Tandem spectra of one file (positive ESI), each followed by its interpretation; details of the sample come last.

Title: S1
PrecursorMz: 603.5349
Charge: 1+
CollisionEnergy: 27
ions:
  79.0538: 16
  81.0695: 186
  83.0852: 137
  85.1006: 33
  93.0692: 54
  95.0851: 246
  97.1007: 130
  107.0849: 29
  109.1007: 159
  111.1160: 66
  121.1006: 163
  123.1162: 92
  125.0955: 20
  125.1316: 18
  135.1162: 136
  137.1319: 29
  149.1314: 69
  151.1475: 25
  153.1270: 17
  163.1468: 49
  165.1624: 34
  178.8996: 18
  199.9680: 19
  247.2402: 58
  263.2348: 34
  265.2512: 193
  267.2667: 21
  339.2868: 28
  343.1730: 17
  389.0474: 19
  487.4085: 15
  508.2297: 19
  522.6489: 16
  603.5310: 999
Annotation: Composition C39H71O4+; not identified further. Class: Glycerolipids. This scan alone may not settle the call. RT = 15.3 min.
Annotated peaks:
- 79.0538 = C6H7+
- 81.0695 = C6H9+
- 83.0852 = C6H11+
- 85.1006 = C6H13+
- 93.0692 = C7H9+
- 95.0851 = C7H11+
- 97.1007 = C7H13+
- 107.0849 = C8H11+
- 109.1007 = C8H13+
- 111.1160 = C8H15+
- 121.1006 = C9H13+
- 123.1162 = C9H15+
- 125.0955 = C8H13O+
- 125.1316 = C9H17+
- 135.1162 = C10H15+
- 137.1319 = C10H17+
- 149.1314 = C11H17+
- 151.1475 = C11H19+
- 153.1270 = C10H17O+
- 163.1468 = C12H19+
- 165.1624 = C12H21+
- 247.2402 = C18H31+
- 263.2348 = C18H31O+
- 265.2512 = C18H33O+
- 267.2667 = C18H35O+
- 339.2868 = C21H39O3+
- 487.4085 = C32H55O3+
- 603.5310 = C39H71O4+ precursor

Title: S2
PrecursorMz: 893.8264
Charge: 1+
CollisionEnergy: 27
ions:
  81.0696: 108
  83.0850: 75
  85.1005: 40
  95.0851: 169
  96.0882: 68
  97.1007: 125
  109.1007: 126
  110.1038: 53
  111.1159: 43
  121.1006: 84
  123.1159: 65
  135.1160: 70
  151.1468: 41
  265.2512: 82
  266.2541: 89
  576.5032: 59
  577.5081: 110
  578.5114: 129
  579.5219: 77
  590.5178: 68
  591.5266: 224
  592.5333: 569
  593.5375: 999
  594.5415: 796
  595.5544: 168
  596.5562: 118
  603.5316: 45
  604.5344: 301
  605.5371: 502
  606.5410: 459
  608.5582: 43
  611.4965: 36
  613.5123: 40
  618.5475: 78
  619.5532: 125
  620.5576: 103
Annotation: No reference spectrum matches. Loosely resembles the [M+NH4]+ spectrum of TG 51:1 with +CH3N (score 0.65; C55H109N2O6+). No confident formula. Low-mass fragments fit 135.1160 C10H15+, 121.1006 C9H13+, 109.1007 C8H13+, 97.1007 C7H13+, 95.0851 C7H11+, 83.0850 C6H11+, 81.0696 C6H9+. RT = 15.3 min

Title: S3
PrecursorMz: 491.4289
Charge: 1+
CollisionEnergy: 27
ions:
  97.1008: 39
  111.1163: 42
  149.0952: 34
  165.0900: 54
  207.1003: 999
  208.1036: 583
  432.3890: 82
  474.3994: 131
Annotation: Tentatively alpha-TOCHOPHERYL ACETATE, CC(=O)Oc1c(C)c(C)c2c(c1C)CCC(C)(CCCC(C)CCCC(C)CCCC(C)C)O2 or a related isomer (C31H52O3, [M+NH4]+). Class: Prenol lipids. What was isolated is the M+1 isotope of that ion. RT = 15.3 min

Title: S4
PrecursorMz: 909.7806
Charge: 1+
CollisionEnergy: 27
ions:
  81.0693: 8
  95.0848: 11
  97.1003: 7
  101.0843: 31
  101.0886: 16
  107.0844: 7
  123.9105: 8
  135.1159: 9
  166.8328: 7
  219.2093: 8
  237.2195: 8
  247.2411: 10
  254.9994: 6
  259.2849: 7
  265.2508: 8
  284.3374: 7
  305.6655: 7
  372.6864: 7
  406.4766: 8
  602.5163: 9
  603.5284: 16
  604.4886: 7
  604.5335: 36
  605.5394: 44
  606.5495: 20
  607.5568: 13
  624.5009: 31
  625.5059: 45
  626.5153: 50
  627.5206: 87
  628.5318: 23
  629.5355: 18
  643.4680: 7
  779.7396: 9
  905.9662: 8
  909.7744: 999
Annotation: Composition C57H106NaO6+; not identified further. Another ion of the same compound would help confirm this. RT = 15.3 min

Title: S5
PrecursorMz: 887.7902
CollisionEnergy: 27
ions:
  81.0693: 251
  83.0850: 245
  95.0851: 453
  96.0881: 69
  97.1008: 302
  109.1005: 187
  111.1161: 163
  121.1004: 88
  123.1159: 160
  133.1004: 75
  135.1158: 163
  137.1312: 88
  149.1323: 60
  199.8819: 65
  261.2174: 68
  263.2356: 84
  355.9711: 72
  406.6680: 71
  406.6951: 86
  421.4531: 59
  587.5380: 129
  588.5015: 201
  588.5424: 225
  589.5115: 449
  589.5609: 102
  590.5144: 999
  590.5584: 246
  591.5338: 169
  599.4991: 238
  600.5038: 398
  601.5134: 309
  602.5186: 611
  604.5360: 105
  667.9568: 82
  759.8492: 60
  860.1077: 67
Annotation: Composition C56H104NO6+; not identified further. Class: Glycerolipids. What was isolated is the M+1 isotope of that ion. RT = 15.3 min

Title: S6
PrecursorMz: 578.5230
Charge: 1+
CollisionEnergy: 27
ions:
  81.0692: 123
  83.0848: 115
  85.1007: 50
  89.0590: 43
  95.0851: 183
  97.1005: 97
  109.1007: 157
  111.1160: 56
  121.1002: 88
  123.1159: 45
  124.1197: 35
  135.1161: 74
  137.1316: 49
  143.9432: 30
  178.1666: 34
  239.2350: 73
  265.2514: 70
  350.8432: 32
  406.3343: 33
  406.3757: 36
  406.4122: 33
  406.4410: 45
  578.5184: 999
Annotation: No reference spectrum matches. No confident formula. Low-mass fragments fit 135.1161 C10H15+, 111.1160 C8H15+, 109.1007 C8H13+, 97.1005 C7H13+, 95.0851 C7H11+, 89.0590 C4H9O2+, 85.1007 C6H13+, 83.0848 C6H11+. Commonly read as 89.0590 (polyethylene glycol unit), though other structures fit. RT = 15.3 min

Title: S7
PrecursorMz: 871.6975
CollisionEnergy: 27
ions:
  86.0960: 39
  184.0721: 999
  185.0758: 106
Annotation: Lipid PC 42:2 (C50H96NO8P, [M+H]+); chains and positions are not fixed. What was isolated is the M+1 isotope of that ion. RT = 15.3 min

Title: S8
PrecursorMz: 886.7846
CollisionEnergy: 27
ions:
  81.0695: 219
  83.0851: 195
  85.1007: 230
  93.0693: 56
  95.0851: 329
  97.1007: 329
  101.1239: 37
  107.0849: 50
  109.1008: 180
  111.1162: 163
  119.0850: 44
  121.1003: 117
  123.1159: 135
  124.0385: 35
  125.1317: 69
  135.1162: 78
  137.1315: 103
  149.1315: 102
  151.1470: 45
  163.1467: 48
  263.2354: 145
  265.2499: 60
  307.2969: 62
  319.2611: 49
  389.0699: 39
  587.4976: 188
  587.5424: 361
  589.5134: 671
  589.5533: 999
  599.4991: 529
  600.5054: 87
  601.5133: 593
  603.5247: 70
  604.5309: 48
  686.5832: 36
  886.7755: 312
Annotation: Composition C56H104NO6+; not identified further. Class: Glycerolipids. This scan alone may not settle the call. The spectrum may be mixed. RT = 15.3 min.
Annotated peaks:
- 81.0695 = C6H9+
- 83.0851 = C6H11+
- 85.1007 = C6H13+
- 93.0693 = C7H9+
- 95.0851 = C7H11+
- 97.1007 = C7H13+
- 107.0849 = C8H11+
- 109.1008 = C8H13+
- 111.1162 = C8H15+
- 119.0850 = C9H11+
- 121.1003 = C9H13+
- 123.1159 = C9H15+
- 125.1317 = C9H17+
- 135.1162 = C10H15+
- 137.1315 = C10H17+
- 149.1315 = C11H17+
- 151.1470 = C11H19+
- 163.1467 = C12H19+
- 263.2354 = C18H31O+
- 265.2499 = C18H33O+
- 307.2969 = C21H39O+
- 319.2611 = C21H35O2+
- 587.4976 = C38H67O4+
- 589.5134 = C38H69O4+
- 589.5533 = C39H73O3+
- 599.4991 = C39H67O4+
- 601.5133 = C39H69O4+
- 604.5309 = C38H70NO4+
- 886.7755 = C56H104NO6+ precursor

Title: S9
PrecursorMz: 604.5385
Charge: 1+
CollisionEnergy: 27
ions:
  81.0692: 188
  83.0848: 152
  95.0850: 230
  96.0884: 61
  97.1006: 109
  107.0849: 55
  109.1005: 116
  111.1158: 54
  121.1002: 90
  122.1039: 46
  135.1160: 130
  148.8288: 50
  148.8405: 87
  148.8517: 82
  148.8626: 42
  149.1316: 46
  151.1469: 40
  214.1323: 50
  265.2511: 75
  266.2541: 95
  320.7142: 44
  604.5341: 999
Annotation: Best ion formula, uncertain: C39H71O4+. RT = 15.3 min

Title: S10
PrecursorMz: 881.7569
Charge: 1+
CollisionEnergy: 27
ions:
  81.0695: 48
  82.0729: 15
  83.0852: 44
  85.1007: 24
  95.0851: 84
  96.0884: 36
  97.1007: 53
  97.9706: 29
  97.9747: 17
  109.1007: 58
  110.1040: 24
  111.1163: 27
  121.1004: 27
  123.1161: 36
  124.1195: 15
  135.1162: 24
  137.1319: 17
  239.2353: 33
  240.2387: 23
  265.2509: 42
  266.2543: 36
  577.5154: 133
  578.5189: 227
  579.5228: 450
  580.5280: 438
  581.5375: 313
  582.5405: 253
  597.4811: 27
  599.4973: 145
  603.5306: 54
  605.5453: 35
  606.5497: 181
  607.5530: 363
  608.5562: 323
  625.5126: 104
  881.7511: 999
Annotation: Composition C55H102NaO6+; not identified further. This scan alone may not settle the call. RT = 15.4 min

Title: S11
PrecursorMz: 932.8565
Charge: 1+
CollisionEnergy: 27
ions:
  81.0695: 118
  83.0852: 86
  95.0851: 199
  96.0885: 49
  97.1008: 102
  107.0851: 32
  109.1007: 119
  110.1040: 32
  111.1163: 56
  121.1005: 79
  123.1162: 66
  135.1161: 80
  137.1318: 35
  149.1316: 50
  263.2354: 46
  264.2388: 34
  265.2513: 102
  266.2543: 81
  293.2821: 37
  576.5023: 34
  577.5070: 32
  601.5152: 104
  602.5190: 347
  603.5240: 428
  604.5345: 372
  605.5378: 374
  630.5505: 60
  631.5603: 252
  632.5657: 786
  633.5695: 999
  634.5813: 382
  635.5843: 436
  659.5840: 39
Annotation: Composition C59H114NO6+; not identified further. Class: Glycerolipids. This scan alone may not settle the call. RT = 15.4 min.
Annotated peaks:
- 81.0695 = C6H9+
- 83.0852 = C6H11+
- 95.0851 = C7H11+
- 97.1008 = C7H13+
- 109.1007 = C8H13+
- 111.1163 = C8H15+
- 121.1005 = C9H13+
- 123.1162 = C9H15+
- 135.1161 = C10H15+
- 149.1316 = C11H17+
- 263.2354 = C18H31O+
- 265.2513 = C18H33O+
- 631.5603 = C41H75O4+

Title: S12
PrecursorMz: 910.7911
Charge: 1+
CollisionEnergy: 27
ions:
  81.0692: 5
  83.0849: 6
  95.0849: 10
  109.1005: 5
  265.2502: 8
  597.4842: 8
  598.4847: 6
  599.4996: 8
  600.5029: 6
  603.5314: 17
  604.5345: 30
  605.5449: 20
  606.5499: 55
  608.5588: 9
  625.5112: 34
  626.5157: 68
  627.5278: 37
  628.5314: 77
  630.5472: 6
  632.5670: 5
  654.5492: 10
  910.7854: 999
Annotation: Best ion formula, uncertain: C57H106NaO6+. RT = 15.4 min

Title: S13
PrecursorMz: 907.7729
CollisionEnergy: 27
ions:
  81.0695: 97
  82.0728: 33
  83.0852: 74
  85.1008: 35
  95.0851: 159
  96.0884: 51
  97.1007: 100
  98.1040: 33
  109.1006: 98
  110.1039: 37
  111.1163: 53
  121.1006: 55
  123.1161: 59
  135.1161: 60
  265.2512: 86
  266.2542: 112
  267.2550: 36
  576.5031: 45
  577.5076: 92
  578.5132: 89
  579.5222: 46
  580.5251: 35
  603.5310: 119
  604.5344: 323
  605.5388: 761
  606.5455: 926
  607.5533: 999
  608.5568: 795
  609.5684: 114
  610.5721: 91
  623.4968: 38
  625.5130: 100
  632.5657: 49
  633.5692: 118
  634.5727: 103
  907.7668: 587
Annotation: Composition C57H104NaO6+; not identified further. This scan alone may not settle the call. Much of the strong signal is not assigned to this ion. The spectrum may be mixed. RT = 15.4 min

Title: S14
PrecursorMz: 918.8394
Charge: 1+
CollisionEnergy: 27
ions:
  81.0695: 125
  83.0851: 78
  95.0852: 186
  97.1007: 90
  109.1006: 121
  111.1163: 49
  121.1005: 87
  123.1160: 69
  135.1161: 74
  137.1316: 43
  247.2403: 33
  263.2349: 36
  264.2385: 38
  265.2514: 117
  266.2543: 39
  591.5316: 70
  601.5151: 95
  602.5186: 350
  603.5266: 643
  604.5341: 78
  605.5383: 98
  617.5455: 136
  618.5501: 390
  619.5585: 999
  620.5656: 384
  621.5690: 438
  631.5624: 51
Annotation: Composition C58H110NO6+; not identified further. Class: Glycerolipids. What was isolated is the M+2 isotope of that ion. RT = 15.4 min

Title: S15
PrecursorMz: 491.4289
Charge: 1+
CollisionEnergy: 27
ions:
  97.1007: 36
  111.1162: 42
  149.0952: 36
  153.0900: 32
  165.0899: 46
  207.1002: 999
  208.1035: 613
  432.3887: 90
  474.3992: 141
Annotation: Tentatively alpha-TOCHOPHERYL ACETATE, CC(=O)Oc1c(C)c(C)c2c(c1C)CCC(C)(CCCC(C)CCCC(C)CCCC(C)C)O2 or a related isomer (C31H52O3, [M+NH4]+). Class: Prenol lipids. What was isolated is the M+1 isotope of that ion. RT = 15.4 min

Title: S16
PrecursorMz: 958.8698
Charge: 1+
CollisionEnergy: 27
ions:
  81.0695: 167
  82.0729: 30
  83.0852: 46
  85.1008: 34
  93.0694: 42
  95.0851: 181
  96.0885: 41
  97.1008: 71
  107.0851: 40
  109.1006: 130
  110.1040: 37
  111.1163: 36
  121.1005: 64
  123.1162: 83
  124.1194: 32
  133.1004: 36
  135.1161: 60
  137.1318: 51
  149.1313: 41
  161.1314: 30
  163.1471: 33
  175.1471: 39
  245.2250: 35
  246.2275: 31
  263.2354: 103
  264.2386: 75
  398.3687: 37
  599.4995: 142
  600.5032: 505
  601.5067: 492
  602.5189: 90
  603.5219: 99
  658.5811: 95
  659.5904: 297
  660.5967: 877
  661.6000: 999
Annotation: Best ion formula, uncertain: C61H114NO6+. What was isolated is the M+2 isotope of that ion. RT = 15.4 min

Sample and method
Organism or sample type: Helicoverpa armigera
Acquired on: Thermo Fusion Tribrid Orbitrap
Medium: artificial diet
Method: positive mode
Material: whole larvae
Time: mid response (12-24 h)
Treatment: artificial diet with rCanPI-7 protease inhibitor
This injection: sample source: Mid
Title: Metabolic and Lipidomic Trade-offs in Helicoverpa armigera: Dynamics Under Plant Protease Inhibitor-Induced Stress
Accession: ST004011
